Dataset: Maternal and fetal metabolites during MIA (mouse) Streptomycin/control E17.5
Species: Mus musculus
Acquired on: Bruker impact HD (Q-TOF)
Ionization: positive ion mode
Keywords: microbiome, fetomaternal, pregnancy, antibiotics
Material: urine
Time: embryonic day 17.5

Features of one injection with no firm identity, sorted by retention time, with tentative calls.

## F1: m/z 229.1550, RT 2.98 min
229.1537|66 "precursor"
227.0920|5
225.9673|11
217.0517|5
212.1686|6
199.1143|9
196.0196|6
184.0913|12
181.9379|5
155.1192|9 "C8H15N2O+ loss of C3H6O2"
154.0679|8
153.0889|8
153.0465|14
151.0348|8
143.0412|6
143.0164|7
142.9710|7
134.0593|6 "C8H8NO+ loss of C3H13NO2"
123.0522|11
116.0708|100 "C5H10NO2+ loss of C6H11NO"
114.1052|5
86.0968|38 "C5H12N+ loss of C6H9NO3"
Assignment: Likely formula C11H20N2O3 ([M+H]+, ion C11H21N2O3+). Class: Carboxylic acids and derivatives.
Possible structures for C11H20N2O3 [M+H]+ (probability): H-Ile-Pro-OH, CCC(C)C(N)C(=O)N1CCCC1C(=O)O 0.19 | Leucylproline, CC(C)CC(N)C(=O)N1CCCC1C(=O)O 0.05 | none of these 0.76

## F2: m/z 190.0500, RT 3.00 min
190.0506|100 "precursor"
176.0759|2
172.0387|5 "C10H6NO2+ loss of H2O"
165.9847|2
163.0574|4
162.0556|54 "C9H8NO2+ loss of CO"
146.0563|3
144.0423|3
129.0513|3
116.0505|6 "C8H6N+ loss of C2H2O3"
Assignment: Likely formula C10H7NO3 ([M+H]+, ion C10H8NO3+). Class: Quinolines and derivatives. This scan alone may not settle the call.

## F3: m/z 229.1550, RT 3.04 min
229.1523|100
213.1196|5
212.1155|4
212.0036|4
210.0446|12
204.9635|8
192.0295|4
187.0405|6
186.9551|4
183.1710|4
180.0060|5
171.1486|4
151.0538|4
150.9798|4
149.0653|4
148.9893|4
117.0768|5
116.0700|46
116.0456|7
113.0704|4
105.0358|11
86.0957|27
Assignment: By mass alone: 116.0700 C5H10NO2+, 86.0957 C5H12N+. Often a marker: 86.0957 (leucine or isoleucine immonium); isomers are possible. Candidate ion formulas, none certain: C11H21N2O3+ 0.16. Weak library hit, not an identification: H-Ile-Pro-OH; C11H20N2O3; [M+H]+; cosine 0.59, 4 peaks.

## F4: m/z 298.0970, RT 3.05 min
298.0963|41 "precursor"
137.0626|4
136.0620|100 "C5H6N5+ loss of C6H10O3S"
Assignment: Tentatively 5'-methylthioadenosine, CSCC1OC(n2cnc3c(N)ncnc32)C(O)C1O (C11H15N5O3S, [M+H]+). Class: 5'-deoxyribonucleosides.
Possible structures for C11H15N5O3S [M+H]+ (probability): 5'-methylthioadenosine, CSCC1OC(n2cnc3c(N)ncnc32)C(O)C1O 0.57 | none of these 0.43

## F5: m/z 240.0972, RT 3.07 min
181.0702|5
180.0646|100 "C9H10NO3+ loss of CH4N2O"
106.0346|5
105.0336|60 "C7H5O+ loss of C3H9N3O3"
Assignment: Best ion formula, uncertain: C10H14N3O4+.
Possible structures for C10H10N2O4 [M+NH4]+ (probability): NC(=O)OC(=O)CNC(=O)c1ccccc1 (in silico) 0.13 | none of these 0.87

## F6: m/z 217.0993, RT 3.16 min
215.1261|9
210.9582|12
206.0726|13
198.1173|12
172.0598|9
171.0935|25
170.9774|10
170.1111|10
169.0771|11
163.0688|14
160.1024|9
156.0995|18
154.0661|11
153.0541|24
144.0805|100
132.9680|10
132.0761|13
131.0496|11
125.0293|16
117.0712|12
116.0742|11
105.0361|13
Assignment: Best ion formula, uncertain: C12H13N2O2+. This scan alone may not settle the call.

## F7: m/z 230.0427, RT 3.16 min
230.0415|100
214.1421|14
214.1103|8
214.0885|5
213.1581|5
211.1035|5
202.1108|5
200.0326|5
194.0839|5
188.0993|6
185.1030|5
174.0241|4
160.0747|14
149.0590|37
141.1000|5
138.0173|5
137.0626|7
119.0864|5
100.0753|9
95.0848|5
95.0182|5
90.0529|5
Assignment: The ion is C10H9NNaO4+. Another ion of the same compound would help confirm this.

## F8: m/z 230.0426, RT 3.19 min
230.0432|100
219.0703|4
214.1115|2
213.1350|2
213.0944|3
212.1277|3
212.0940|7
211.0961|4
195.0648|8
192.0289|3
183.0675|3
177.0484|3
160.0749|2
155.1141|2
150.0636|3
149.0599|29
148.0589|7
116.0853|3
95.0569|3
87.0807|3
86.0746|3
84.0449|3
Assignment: The ion is C10H9NNaO4+. Another ion of the same compound would help confirm this.

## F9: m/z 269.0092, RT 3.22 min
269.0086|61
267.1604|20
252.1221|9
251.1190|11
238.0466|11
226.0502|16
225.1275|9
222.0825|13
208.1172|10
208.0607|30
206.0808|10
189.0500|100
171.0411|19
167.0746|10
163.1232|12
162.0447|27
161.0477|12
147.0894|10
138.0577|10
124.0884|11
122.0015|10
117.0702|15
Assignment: Best ion formula, uncertain: C9H10NaO6S+. This scan alone may not settle the call. Much of the strong signal is not assigned to this ion.

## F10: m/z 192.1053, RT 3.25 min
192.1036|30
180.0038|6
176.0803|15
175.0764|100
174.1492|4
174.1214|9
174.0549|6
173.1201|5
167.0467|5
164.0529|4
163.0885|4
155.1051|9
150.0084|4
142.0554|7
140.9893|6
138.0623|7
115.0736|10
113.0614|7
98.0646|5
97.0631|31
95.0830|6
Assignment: Best ion formula, uncertain: C8H18NO2S+. This scan alone may not settle the call.

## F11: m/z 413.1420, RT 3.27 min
413.1429|12 "precursor"
358.0981|5 "C12H16N5O8+ loss of C3H5N"
282.1025|11
281.0993|100 "C10H13N6O4+ loss of C5H8O4"
238.1251|4
182.0637|6
162.0415|41 "C6H4N5O+"
136.0619|40
Assignment: [M+H]+ of C15H20N6O8; probably N6-Threonylcarbamoyladenosine, CC(O)C(NC(=O)Nc1ncnc2c1ncn2C1OC(CO)C(O)C1O)C(=O)O or a near isomer. Class: Purine nucleosides.
Possible structures for C15H20N6O8 [M+H]+ (probability): N6-Threonylcarbamoyladenosine, CC(O)C(NC(=O)Nc1ncnc2c1ncn2C1OC(CO)C(O)C1O)C(=O)O 0.36 | none of these 0.64

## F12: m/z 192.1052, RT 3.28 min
192.1023|36
177.0751|4
176.0792|4
175.0793|100 "C8H15O2S+ loss of NH3"
173.1172|3
167.9785|5
115.0743|12 "C6H11O2+ loss of C2H7NS"
113.0939|3
99.0816|6 "C6H11O+ loss of C2H7NOS"
97.0669|4
Assignment: Best ion formula, uncertain: C8H18NO2S+.

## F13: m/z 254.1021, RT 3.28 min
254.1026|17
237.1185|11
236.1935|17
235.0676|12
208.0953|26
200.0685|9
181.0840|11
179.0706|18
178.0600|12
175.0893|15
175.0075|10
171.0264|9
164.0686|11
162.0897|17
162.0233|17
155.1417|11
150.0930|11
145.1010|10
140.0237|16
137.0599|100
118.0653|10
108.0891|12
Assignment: Best ion formula, uncertain: C12H16NO5+.

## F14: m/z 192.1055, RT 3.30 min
192.1056|51 "precursor"
176.0793|5
175.0794|100 "C8H15O2S+ loss of NH3"
173.1200|5
168.0533|5
167.9802|8
157.0416|6
150.9662|3
146.0611|4
136.1450|5
132.0830|4
131.0522|4
126.9678|4
120.0783|7
115.0767|10 "C6H11O2+ loss of C2H7NS"
115.0595|4
99.0817|3
98.9880|4
91.0551|28 "C7H7+ loss of CH11NO2S"
87.0813|6 "C5H11O+ loss of C3H7NOS"
87.0258|4
76.0386|27 "C2H6NO2+ loss of C6H12S"
Assignment: Likely formula C8H17NO2S ([M+H]+, ion C8H18NO2S+).

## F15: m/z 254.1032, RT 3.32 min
254.1003|46 "precursor"
245.1354|8
236.0927|35 "C12H14NO4+ loss of H2O"
224.0956|12
211.0574|7
208.0965|20 "C11H14NO3+ loss of CH2O2"
206.1315|7
195.0872|12
194.0806|97 "C10H12NO3+ loss of C2H4O2"
189.0931|8
180.1031|8 "C10H14NO2+ loss of C2H2O3"
179.0721|27 "C10H11O3+ loss of C2H5NO2"
170.0580|8
162.0219|13
148.0719|8
137.9732|9
137.0595|100 "C8H9O2+ loss of C4H7NO3"
133.0610|10
101.0600|9 "C5H9O2+ loss of C7H7NO3"
95.0704|7
91.0547|16 "C7H7+ loss of C5H9NO5"
76.0381|37
Assignment: Likely formula C12H15NO5 ([M+H]+, ion C12H16NO5+).
Possible structures for C12H15NO5 [M+H]+ (probability): 2-[3-(4-hydroxy-3-methoxyphenyl)propanoylamino]acetic acid, COc1cc(CCC(=O)NCC(=O)O)ccc1O (in silico) 0.09 | Dihydroferuloylglycine, COc1cc(CCC(=O)OC(=O)CN)ccc1O 0.07 | none of these 0.84

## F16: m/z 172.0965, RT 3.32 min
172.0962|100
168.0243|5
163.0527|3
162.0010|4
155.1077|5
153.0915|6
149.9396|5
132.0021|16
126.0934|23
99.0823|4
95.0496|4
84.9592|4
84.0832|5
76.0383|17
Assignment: Best ion formula, uncertain: C8H14NO3+.

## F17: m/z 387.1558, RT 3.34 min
387.1593|8 "precursor"
385.2398|8
353.1430|4
318.0317|3
268.0423|3
251.9015|4
217.0629|4
216.0639|16
204.0336|4
195.0826|8
194.0816|100 "C10H12NO3+ loss of C10H11NO3"
193.0804|7
179.0439|3
176.0759|5
175.1490|6 "C13H19+"
164.9360|5
146.0541|4
133.0662|4
120.0759|5
91.0536|13 "C7H7+ benzyl/tropylium"
86.0223|4
76.0381|15
Assignment: [2M+H]+ of C10H11NO3, probably Phenylacetylglycine, O=C(O)CNC(=O)Cc1ccccc1. Another ion of the same compound would help confirm this.

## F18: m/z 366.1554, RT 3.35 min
366.1559|91 "precursor"
347.1226|5
225.9899|4
216.0549|3
209.0552|3
194.0780|9
192.0699|4
191.1242|15
190.1227|100 "C12H16NO+ loss of C6H8O6"
189.1004|4
185.0765|5
175.0985|5
174.0946|4
173.0931|4
172.0959|11 "C8H14NO3+ loss of C10H10O4"
171.0973|5
163.0040|4
162.1280|6 "C11H16N+"
160.0780|4
148.0723|4
146.0606|5 "C9H8NO+"
142.0648|4 "C10H8N+"
Assignment: Best ion formula, uncertain: C18H24NO7+.

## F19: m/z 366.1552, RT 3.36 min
366.1559|39 "precursor"
214.1395|3
194.0819|9 "C10H12NO3+ loss of C8H12O4"
191.1281|8
190.1226|100 "C12H16NO+ loss of C6H8O6"
175.0928|4
174.0900|5
172.0942|10
161.0820|3
76.0373|6
Assignment: Likely formula C18H23NO7 ([M+H]+, ion C18H24NO7+).

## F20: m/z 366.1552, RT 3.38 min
366.1541|55 "precursor"
194.0820|16 "C10H12NO3+ loss of C8H12O4"
191.1261|10
190.1224|100 "C12H16NO+ loss of C6H8O6"
174.0920|10 "C11H12NO+ loss of C7H12O6"
173.1010|4
172.0971|23 "C8H14NO3+ loss of C10H10O4"
160.0737|4
155.8922|3
148.0757|5 "C9H10NO+"
85.0287|4 "C4H5O2+"
76.0370|8
Assignment: Best ion formula, uncertain: C18H24NO7+.

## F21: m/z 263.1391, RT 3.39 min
263.1392|100 "precursor"
261.2284|6
247.0803|9
245.0885|8
226.0543|7
221.0923|35 "C11H13N2O3+ loss of C3H6"
220.0726|6
217.0954|15
203.0809|11 "C11H11N2O2+ loss of C3H8O"
202.0488|6
176.0948|10
175.0869|46 "C10H11N2O+ loss of C4H8O2"
158.0610|16 "C10H8NO+ loss of C4H11NO2"
157.0746|57
146.0497|6
132.0459|11 "C8H6NO+ loss of C6H13NO2"
131.0694|11 "C6H11O3+ loss of C8H8N2"
130.0661|20 "C9H8N+ loss of C5H11NO3"
120.0791|25
116.0716|59 "C5H10NO2+ loss of C9H9NO"
115.0622|6
91.0396|6 "C3H7O3+ loss of C11H12N2"
Assignment: Best ion formula, uncertain: C14H19N2O3+.

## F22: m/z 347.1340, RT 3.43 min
345.2174|4
345.1527|7
331.1661|4
287.1519|6
263.0909|4 "C14H15O5+ loss of CH8O4"
253.0458|5
239.1296|4 "C13H19O4+ loss of C2H4O5"
221.9660|5
220.0765|5
216.0697|4
216.0344|4
197.0366|4
186.0847|15
185.0816|100 "C9H13O4+ loss of C6H10O5"
154.0645|4
153.0529|23
149.0936|5
131.0892|5
125.0604|4 "C7H9O2+"
123.0833|5
112.0273|4
97.0643|4 "C6H9O+"
Assignment: Likely formula C15H22O9 ([M+H]+, ion C15H23O9+). Class: Organooxygen compounds.
